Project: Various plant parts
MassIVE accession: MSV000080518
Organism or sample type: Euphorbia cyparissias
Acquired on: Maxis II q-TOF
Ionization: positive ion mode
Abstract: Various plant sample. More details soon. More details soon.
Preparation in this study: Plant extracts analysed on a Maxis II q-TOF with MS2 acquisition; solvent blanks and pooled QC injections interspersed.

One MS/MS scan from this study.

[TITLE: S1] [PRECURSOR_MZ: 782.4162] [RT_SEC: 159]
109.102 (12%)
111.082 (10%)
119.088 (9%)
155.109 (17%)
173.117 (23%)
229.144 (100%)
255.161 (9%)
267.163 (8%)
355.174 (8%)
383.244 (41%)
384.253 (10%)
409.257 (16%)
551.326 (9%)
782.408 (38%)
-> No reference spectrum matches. Formula: undetermined. Fragments with one fitting formula: 109.102 C8H13+.
